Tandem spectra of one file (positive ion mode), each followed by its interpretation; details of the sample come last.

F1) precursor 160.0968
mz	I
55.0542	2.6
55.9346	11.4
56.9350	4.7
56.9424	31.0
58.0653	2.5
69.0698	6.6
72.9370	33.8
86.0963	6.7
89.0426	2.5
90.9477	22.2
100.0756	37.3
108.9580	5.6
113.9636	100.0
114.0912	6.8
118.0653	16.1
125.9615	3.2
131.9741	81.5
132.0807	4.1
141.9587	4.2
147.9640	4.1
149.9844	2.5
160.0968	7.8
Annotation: Tentative composition C7H14NO3+. Much of the strong signal is not assigned to this ion. It comes off at 1.9 min.

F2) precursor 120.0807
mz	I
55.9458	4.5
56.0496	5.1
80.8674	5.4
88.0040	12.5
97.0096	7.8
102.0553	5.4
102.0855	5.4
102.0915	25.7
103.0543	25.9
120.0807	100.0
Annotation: Composition C8H10N+; not identified further. This scan alone may not settle the call. It comes off at 2.8 min.

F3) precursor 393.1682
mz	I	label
60.0810	11.2	C3H10N+
70.0650	6.3	C4H8N+
85.0283	100.0	C4H5O2+
144.1020	3.7
171.0647	15.6	C8H11O4+
248.8603	4.1
258.2950	3.9
356.2157	3.8
393.1676	52.8	precursor
Annotation: C16H29N2O7S+; most likely C16H28N2O7S as [M+H]+. No structure assigned. It comes off at 2.8 min.
Candidates for C16H28N2O7S [M+H]+, with the chance of each: 0.15 CC(=O)NC(CSC(C)CC(=O)OC(CC(=O)[O-])C[N+](C)(C)C)C(=O)O (in silico); 0.04 CC(=O)NC(CSCC(C)C(=O)OC(CC(=O)[O-])C[N+](C)(C)C)C(=O)O (in silico); 0.81 other

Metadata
Sample origin: Mus musculus
MS platform: Q Exactive
Study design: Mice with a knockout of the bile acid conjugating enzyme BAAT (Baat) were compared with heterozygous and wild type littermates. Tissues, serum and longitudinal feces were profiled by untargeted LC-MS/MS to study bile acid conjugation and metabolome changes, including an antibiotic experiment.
Sample: extract: 70% methanol; material: kidney; genotype: wild type
Title: BAAT knockout mouse metabolome
